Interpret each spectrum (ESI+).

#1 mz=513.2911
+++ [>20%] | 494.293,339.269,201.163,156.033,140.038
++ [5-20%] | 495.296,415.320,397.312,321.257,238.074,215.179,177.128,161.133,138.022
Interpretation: Ion formula probably C27H45O7S+. This ion alone may not settle the call. Some main peaks are unassigned, so the spectrum may be mixed. Retention 5.2 min.

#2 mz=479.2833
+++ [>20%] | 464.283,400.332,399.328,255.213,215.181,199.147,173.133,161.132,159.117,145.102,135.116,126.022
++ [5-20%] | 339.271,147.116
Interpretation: Small ions: 173.133 C13H17+, 161.132 C12H17+, 159.117 C12H15+, 147.116 C11H15+, 145.102 C11H13+. Retention 5.0 min.

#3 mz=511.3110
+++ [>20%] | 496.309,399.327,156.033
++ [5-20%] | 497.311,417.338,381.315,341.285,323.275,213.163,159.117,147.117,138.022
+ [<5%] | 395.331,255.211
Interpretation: Ion formula probably C28H47O6S+. This scan alone may not settle the call. Some main peaks are unassigned, so the spectrum may be mixed. Retention 5.8 min.

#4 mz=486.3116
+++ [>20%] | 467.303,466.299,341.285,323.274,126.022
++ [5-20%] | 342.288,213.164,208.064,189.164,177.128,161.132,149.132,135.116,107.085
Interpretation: Small ions: 161.132 C12H17+, 149.132 C11H17+, 135.116 C10H15+, 107.085 C8H11+. Retention 6.1 min.

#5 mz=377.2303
+++ [>20%] | 358.283,357.279,215.181,201.164 [C15H21+],175.149 [C13H19+],163.149 [C12H19+],161.133 [C12H17+],149.132 [C11H17+],147.117 [C11H15+],135.117 [C10H15+],133.101 [C10H13+],121.101 [C9H13+],95.085 [C7H11+]
++ [5-20%] | 195.138 [C12H19O2+]
Interpretation: Ion formula probably C22H33O5+. The call may need more than this one scan. (p = 0.60). Retention 6.2 min.

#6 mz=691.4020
+++ [>20%] | 447.225 [C22H31N4O6+],403.271,319.186,318.182,243.135,120.081 [C8H10N+]
++ [5-20%] | 691.402 [C34H55N6O9+ precursor],431.267 [C23H35N4O4+],261.154,233.167,215.140 [C10H19N2O3+],205.098 [C11H13N2O2+],171.114 [C8H15N2O2+],86.096 [C5H12N+]
Interpretation: [M+H]+ of C34H54N6O9; a weak lead is CCC(C)C(N)C(=O)NCC(=O)NC(Cc1ccccc1)C(=O)NC(C(=O)NC(C(=O)NC(CCC(=O)O)C(=O)O)C(C)CC)C(C)CC or something close to it. (p = 0.52). Retention 4.7 min.

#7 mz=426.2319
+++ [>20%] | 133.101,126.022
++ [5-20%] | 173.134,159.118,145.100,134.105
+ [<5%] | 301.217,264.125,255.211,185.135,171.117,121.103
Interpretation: Small ions: 173.134 C13H17+, 145.100 C11H13+, 133.101 C10H13+. Retention 4.5 min.

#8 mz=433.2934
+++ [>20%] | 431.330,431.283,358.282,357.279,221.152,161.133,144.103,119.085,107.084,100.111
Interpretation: Ion formula probably C24H42NaO5+. This ion alone may not settle the call. Retention 6.3 min.

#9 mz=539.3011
+++ [>20%] | 460.348,459.345 [C27H48NaO4+ loss of SO3],442.338,441.335 [C27H46NaO3+ loss of H2O4S],178.015
++ [5-20%] | 519.296,518.292,500.280,457.329 [C27H46NaO4+ loss of H2O3S],439.321,423.324 [C24H48NaO2S+]
+ [<5%] | 461.352,458.336,440.322
Interpretation: Likely formula C27H48O7S ([M+Na]+, ion C27H48NaO7S+). Class: Steroids and steroid derivatives. (p = 0.84). Retention 5.9 min.

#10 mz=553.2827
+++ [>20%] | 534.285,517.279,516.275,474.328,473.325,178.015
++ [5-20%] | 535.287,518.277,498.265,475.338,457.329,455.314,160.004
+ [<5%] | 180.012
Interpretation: The ion is C27H46NaO8S+. This ion alone may not settle the call. Retention 5.2 min.

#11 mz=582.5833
+++ [>20%] | 369.356,368.353 [C23H46NO2+]
++ [5-20%] | 565.578,564.573 [C37H74NO2+ loss of H2O],288.293,226.952,158.964
+ [<5%] | 582.585 [C37H76NO3+ precursor],370.360,347.095,289.295,243.944,200.952,175.035
Interpretation: Tentatively the lipid Cer 37:0;O2 (C37H75NO3, [M+H]+). (p = 0.55). Retention 12.2 min.

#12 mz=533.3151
+++ [>20%] | 530.357,434.335,433.331 [C27H45O4+ loss of H4O4S],416.327,415.323 [C24H47O3S+],400.331,399.327 [C24H47O2S+],398.316,397.312 [C24H45O2S+],381.315,162.020,161.132 [C12H17+],158.030,156.033
Interpretation: Likely 5b-Cyprinol sulfate, CC(CCCC(CO)COS(=O)(=O)O)C1CCC2C3C(O)CC4CC(O)CCC4(C)C3CC(O)C12C or a close isomer (C27H48O8S, [M+H]+). Class: Steroids and steroid derivatives. (p = 0.77). Retention 5.1 min.

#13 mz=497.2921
+++ [>20%] | 480.279,462.270,399.327 [C27H43O2+ loss of H2O4S],371.258 [C24H35O3+],355.263 [C24H35O2+],339.266 [C24H35O+],338.257,337.254,215.180 [C16H23+],213.164 [C16H21+],208.065,159.117 [C12H15+],147.117 [C11H15+],126.022
Interpretation: The ion is C27H45O6S+. Class: Steroids and steroid derivatives. (p = 0.94). Retention 5.1 min.

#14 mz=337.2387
+++ [>20%] | 337.239 [C20H33O4+ precursor],319.228 [C20H31O3+ loss of H2O]
++ [5-20%] | 321.256,320.230,291.234,166.101,165.091 [C10H13O2+],119.085 [C9H11+],107.084,95.085 [C7H11+]
+ [<5%] | 151.078
Interpretation: Ion formula probably C20H33O4+. This ion alone may not settle the call. (p = 0.84). Retention 6.4 min.

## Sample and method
Sample origin: Kyphosus hawaiiensis
Acquired on: maXis
Preparation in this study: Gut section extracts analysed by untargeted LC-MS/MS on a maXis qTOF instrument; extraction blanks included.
Run details: treatment: Sargassum diet; material: gut (foregut or midgut); setting: farmed
Dataset: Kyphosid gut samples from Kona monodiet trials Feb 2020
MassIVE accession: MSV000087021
